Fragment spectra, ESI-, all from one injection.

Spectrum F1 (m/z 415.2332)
59.0104 Th / 21
59.0136 Th / 100 = C2H3O2-
87.0089 Th / 29 = C3H3O3-
120.0264 Th / 17
260.9765 Th / 17
263.9834 Th / 17
415.2308 Th / 29 = precursor
Annotation: Ion formula C21H35O8-; adduct and structure open. This scan alone may not settle the call. The spectrum may be mixed. RT 6.0 min. Energy setting: 30.

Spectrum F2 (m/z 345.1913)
59.0138 Th / 100 = C2H3O2-
87.0086 Th / 31 = C3H3O3-
111.0453 Th / 18 = C6H7O2-
127.8858 Th / 16
139.8542 Th / 18
144.8773 Th / 18
232.9846 Th / 18
Annotation: Best ion formula, uncertain: C17H29O7-. The spectrum may be mixed. RT 6.1 min. Energy setting: 30.

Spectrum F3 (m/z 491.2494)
59.0137 Th / 100 = C2H3O2-
61.9884 Th / 85
87.0088 Th / 65 = C3H3O3-
134.0048 Th / 66
155.0717 Th / 71 = C8H11O3-
199.8358 Th / 58
Annotation: Best ion formula, uncertain: C23H39O11-. This ion alone may not settle the call. The spectrum may be mixed. RT 6.1 min. Energy setting: 30.

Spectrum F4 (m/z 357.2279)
50.0113 Th / 32
59.0138 Th / 100 = C2H3O2-
73.8997 Th / 26
87.0089 Th / 65 = C3H3O3-
106.9277 Th / 28
185.0826 Th / 32 = C9H13O4-
Annotation: Best ion formula, uncertain: C19H33O6-. The spectrum may be mixed. RT 6.1 min. Energy setting: 30.

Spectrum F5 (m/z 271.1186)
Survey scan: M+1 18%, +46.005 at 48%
59.0138 Th / 33 = C2H3O2-
87.0086 Th / 40 = C3H3O3-
93.0638 Th / 27
144.0429 Th / 22
180.8432 Th / 23
271.1198 Th / 100 = precursor
Annotation: Best ion formula, uncertain: C13H19O6-. RT 6.1 min. Energy setting: 30.

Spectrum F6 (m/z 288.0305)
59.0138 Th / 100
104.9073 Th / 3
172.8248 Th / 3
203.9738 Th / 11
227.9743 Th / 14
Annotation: Tentative formulas, best first: C11H12Cl2N3O2-, score 0.40. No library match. The spectrum may be mixed. RT 6.1 min. Energy setting: 30.

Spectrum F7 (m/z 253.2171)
70.0171 Th / 9
127.0767 Th / 11 = C7H11O2-
171.1028 Th / 17
209.1553 Th / 43 = C13H21O2- (C3H8 lost)
253.2166 Th / 100 = precursor
Annotation: C16H29O2-; most likely C16H30O2 as [M-H]-. No structure assigned. The spectrum may be mixed. RT 6.1 min. Energy setting: 30.

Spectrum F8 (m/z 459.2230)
59.0140 Th / 100 = C2H3O2-
87.0084 Th / 49 = C3H3O3-
283.2641 Th / 48
376.7342 Th / 32
446.1103 Th / 33
459.2281 Th / 48 = precursor
Annotation: Best ion formula, uncertain: C22H35O10-. This scan alone may not settle the call. The spectrum may be mixed. RT 6.1 min. Energy setting: 30.

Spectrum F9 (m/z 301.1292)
59.0138 Th / 100 = C2H3O2-
87.0085 Th / 26 = C3H3O3-
95.9453 Th / 24
Annotation: Best ion formula, uncertain: C14H21O7-. The spectrum may be mixed. RT 6.1 min. Energy setting: 30.

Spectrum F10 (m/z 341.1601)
73.0292 Th / 100 = C3H5O2-
120.8562 Th / 64
Annotation: Best ion formula, uncertain: C17H25O7-. This ion alone may not settle the call. The spectrum may be mixed. RT 6.1 min. Energy setting: 30.

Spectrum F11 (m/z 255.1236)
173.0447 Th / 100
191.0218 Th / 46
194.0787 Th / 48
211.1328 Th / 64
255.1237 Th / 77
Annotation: Best ion formula, uncertain: C13H19O5-. This scan alone may not settle the call. The spectrum may be mixed. RT 6.1 min. Energy setting: 30.

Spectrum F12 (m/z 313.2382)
59.0138 Th / 100 = C2H3O2-
87.0090 Th / 20 = C3H3O3-
91.0221 Th / 23
242.0164 Th / 24
267.2355 Th / 19
286.7040 Th / 22
313.2402 Th / 56 = precursor
Annotation: Best ion formula, uncertain: C18H33O4-. This scan alone may not settle the call. The spectrum may be mixed. RT 6.1 min. Energy setting: 30.

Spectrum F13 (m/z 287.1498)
59.0138 Th / 100 = C2H3O2-
87.0087 Th / 6 = C3H3O3-
113.0610 Th / 5 = C6H9O2-
203.9736 Th / 10
227.9723 Th / 10
Annotation: Best ion formula, uncertain: C14H23O6-. The spectrum may be mixed. RT 6.1 min. Energy setting: 30.

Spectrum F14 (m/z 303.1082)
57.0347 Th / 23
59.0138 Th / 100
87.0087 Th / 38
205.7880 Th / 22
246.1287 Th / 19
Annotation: Formula: undetermined. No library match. The spectrum may be mixed. RT 6.1 min. Energy setting: 30.

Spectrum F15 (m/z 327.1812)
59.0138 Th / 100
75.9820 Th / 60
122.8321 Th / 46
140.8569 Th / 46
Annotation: Best ion formula, uncertain: C17H27O6-. The spectrum may be mixed. RT 6.1 min. Energy setting: 30.

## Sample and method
Sample origin: Caenorhabditis elegans
Acquired on: Thermo Orbitrap ID-X Tribrid
Medium: NGM plates with OP50, 51 mM NaCl
Material: whole worms (day 1 adults)
Method: negative mode lipidomics, C18
Genotype: osm-8(dr170) mutant
Time: day 1 adult
Sample metadata: sample source: C.Elegans tissue
Study: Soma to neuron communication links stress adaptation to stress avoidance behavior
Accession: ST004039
